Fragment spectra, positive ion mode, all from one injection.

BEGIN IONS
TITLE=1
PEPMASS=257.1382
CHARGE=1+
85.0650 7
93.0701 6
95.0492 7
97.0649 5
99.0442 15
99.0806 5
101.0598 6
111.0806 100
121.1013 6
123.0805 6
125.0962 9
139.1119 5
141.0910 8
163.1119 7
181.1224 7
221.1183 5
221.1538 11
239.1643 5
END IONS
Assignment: Ion C13H21O5+, likely [M+H]+ of C13H20O5; structure open. A better scan would help confirm this. (p = 0.74). Eluted at 2.2 min.
Structure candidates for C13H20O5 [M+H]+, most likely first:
2-[4-(3-Hydroxypropyl)-2-methoxyphenoxy]-1,3-propanediol, COc1cc(CCCO)ccc1OC(CO)CO, p=18%
other, p=82%
Assigned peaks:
85.0650: C5H9O+
93.0701: C7H9+
95.0492: C6H7O+
97.0649: C6H9O+
99.0442: C5H7O2+
99.0806: C6H11O+
101.0598: C5H9O2+
111.0806: C7H11O+
139.1119: C9H15O+
141.0910: C8H13O2+
163.1119: C11H15O+ (C2H6O4 lost)
181.1224: C11H17O2+ (C2H4O3 lost)
221.1183: C13H17O3+ (2 H2O lost)

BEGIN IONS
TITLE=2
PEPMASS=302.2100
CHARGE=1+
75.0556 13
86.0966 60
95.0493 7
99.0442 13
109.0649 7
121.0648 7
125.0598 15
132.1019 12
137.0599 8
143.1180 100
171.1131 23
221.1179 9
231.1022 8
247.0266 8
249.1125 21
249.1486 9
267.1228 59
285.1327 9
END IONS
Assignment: Ion formula probably C14H28N3O4+. (p = 0.69). Eluted at 2.2 min.
Assigned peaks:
75.0556: C2H7N2O+
86.0966: C5H12N+
95.0493: C6H7O+
99.0442: C5H7O2+
109.0649: C7H9O+
121.0648: C8H9O+
125.0598: C7H9O2+
132.1019: C6H14NO2+
137.0599: C8H9O2+
143.1180: C7H15N2O+
171.1131: C8H15N2O2+

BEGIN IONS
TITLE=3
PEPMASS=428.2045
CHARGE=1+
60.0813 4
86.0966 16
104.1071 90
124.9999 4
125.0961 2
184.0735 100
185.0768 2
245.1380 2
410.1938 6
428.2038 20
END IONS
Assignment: Probably LPC 9:1;O2, C17H34NO9P, as [M+H]+. (p = 0.78). Eluted at 2.2 min.
Assigned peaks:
86.0966: C5H12N+
104.1071: C5H14NO+
124.9999: C2H6O4P+
184.0735: C5H15NO4P+
410.1938: C17H33NO8P+ (H2O lost)
428.2038: C17H35NO9P+ precursor

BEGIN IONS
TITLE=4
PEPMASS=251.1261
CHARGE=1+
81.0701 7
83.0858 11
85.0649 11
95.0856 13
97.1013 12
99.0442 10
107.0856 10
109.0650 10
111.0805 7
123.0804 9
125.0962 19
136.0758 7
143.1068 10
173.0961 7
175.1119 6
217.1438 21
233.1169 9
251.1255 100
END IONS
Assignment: Mass differences fit H2O to 233.1169. Low-mass fragments fit 143.1068 C8H15O2+, 111.0805 C7H11O+, 109.0650 C7H9O+, 107.0856 C8H11+, 99.0442 C5H7O2+, 97.1013 C7H13+, 95.0856 C7H11+, 85.0649 C5H9O+, 83.0858 C6H11+, 81.0701 C6H9+. Eluted at 2.3 min.

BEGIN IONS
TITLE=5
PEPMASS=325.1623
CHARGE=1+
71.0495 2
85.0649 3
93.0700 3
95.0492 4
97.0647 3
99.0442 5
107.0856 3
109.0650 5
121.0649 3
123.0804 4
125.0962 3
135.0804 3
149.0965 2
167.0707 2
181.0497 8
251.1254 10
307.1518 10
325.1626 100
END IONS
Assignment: Mass differences fit H2O to 307.1518. Low-mass fragments fit 149.0965 C10H13O+, 121.0649 C8H9O+, 109.0650 C7H9O+, 107.0856 C8H11+, 99.0442 C5H7O2+, 95.0492 C6H7O+, 93.0700 C7H9+, 85.0649 C5H9O+, 71.0495 C4H7O+. Eluted at 2.3 min.

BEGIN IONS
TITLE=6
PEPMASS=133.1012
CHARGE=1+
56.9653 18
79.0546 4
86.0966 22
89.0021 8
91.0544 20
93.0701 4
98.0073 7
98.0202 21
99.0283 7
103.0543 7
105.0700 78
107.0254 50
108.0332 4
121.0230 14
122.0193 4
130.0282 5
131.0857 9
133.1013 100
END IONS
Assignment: Mass differences fit C2H4 to 105.0700, C3H6 to 91.0544. Low-mass fragments fit 131.0857 C10H11+, 105.0700 C8H9+, 103.0543 C8H7+, 93.0701 C7H9+, 91.0544 C7H7+, 79.0546 C6H7+. Often a marker: 91.0544 (benzyl or tropylium); isomers are possible. Eluted at 2.2 min.

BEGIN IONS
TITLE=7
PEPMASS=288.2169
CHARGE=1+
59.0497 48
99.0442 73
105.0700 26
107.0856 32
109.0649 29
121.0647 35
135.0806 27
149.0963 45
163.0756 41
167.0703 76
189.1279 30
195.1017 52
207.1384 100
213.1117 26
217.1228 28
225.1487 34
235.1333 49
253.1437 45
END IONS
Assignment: Ion C15H30NO4+, likely [M+NH4]+ of C15H26O4; structure open. A better scan would help confirm this. (p = 0.75). Eluted at 2.3 min.
Assigned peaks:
59.0497: C3H7O+
99.0442: C5H7O2+
105.0700: C8H9+
107.0856: C8H11+
109.0649: C7H9O+
121.0647: C8H9O+
135.0806: C9H11O+
149.0963: C10H13O+
189.1279: C13H17O+ (C2H13NO3 lost)
207.1384: C13H19O2+ (C2H11NO2 lost)
225.1487: C13H21O3+ (C2H9NO lost)

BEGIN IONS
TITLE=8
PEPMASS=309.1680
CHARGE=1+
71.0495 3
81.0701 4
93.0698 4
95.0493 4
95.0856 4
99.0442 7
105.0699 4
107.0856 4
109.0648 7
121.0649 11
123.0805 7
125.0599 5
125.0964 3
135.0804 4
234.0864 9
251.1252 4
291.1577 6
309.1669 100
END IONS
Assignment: Mass differences fit H2O to 291.1577. Low-mass fragments fit 125.0599 C7H9O2+, 121.0649 C8H9O+, 107.0856 C8H11+, 105.0699 C8H9+, 99.0442 C5H7O2+, 95.0856 C7H11+, 95.0493 C6H7O+, 93.0698 C7H9+, 81.0701 C6H9+, 71.0495 C4H7O+. Eluted at 2.3 min.

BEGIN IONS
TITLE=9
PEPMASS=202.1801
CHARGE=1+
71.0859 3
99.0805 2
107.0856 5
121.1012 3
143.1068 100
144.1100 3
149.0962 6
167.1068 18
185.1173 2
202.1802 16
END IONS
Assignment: [M]+ of C11H24NO2, probably Hexanoylcholine, CCCCCC(=O)OCC[N+](C)(C)C. Likely class: Organonitrogen compounds. (p = 0.72). Eluted at 2.4 min.
Structure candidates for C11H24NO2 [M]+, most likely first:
Hexanoylcholine, CCCCCC(=O)OCC[N+](C)(C)C, p=72%
other, p=28%
Assigned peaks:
107.0856: C8H11+ (C3H13NO2 lost)
143.1068: C8H15O2+ (piece *CCOC(=O)CCCCC)
202.1802: C11H24NO2+ precursor

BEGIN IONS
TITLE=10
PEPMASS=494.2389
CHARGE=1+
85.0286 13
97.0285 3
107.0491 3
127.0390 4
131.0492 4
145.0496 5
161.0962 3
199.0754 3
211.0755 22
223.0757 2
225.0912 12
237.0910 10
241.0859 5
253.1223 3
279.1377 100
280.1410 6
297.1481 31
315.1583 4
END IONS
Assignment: Ion C25H36NO9+, likely [M+NH4]+ of C25H32O9; structure open. Some main peaks are unassigned, so the spectrum may be mixed. Eluted at 2.3 min.

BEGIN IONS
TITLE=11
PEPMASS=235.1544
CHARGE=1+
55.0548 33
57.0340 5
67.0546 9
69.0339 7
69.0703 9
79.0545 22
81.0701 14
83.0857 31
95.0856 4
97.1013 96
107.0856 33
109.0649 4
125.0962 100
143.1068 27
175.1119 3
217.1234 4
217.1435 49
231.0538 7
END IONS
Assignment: A weak lead: MG 8:0;O, C11H22O5, [M+H]+. (p = 0.76). Eluted at 2.3 min.
Assigned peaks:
55.0548: C4H7+
57.0340: C3H5O+
67.0546: C5H7+
69.0339: C4H5O+
69.0703: C5H9+
79.0545: C6H7+
81.0701: C6H9+
83.0857: C6H11+
95.0856: C7H11+
97.1013: C7H13+
107.0856: C8H11+
109.0649: C7H9O+
143.1068: C8H15O2+ (C3H8O3 lost)
217.1435: C11H21O4+ (H2O lost)

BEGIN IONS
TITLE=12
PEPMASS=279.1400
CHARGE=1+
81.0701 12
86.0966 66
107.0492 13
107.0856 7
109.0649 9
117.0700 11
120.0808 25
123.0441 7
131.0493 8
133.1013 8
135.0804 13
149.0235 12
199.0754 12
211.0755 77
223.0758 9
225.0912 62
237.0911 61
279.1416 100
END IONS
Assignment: Low-mass fragments fit 117.0700 C9H9+, 109.0649 C7H9O+, 107.0856 C8H11+, 107.0492 C7H7O+, 81.0701 C6H9+. Eluted at 2.3 min.

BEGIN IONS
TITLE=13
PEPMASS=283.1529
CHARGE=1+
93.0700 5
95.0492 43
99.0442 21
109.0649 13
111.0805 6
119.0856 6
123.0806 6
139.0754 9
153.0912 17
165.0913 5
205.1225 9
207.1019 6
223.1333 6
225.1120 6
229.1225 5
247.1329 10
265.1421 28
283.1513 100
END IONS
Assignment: Mass differences fit H2O to 265.1421, 2 H2O to 247.1329, 3 H2O to 229.1225. Low-mass fragments fit 119.0856 C9H11+, 111.0805 C7H11O+, 109.0649 C7H9O+, 99.0442 C5H7O2+, 95.0492 C6H7O+, 93.0700 C7H9+. Eluted at 2.3 min.

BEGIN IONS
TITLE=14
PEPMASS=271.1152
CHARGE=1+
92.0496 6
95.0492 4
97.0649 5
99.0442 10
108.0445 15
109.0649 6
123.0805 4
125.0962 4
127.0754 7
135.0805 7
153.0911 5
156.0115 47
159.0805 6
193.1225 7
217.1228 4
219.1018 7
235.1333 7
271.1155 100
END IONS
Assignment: Ion formula probably C11H20NaO6+. This ion alone may not settle the call. Eluted at 2.2 min.

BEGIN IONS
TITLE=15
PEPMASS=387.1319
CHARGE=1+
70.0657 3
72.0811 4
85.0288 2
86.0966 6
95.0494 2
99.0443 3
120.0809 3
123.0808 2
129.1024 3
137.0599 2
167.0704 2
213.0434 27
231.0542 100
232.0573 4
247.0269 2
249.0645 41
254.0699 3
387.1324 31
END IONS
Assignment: Low-mass fragments fit 86.0966 C5H12N+. Candidate ion formulas, none certain: C21H20N2NaO4+, score 0.10. Eluted at 2.3 min.

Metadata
Source: Homo sapiens
Mass spectrometer: Q Exactive
Study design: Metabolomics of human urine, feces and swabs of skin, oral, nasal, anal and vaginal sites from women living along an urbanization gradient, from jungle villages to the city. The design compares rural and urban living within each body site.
Sample metadata: extract: ethanol-water (9:1); clinical group: healthy; material: vagina; method: C18 positive ESI, Q Exactive
Title: Amerindians UrbanizationGradient
Tags: feces, urine, skin, urban
Accession: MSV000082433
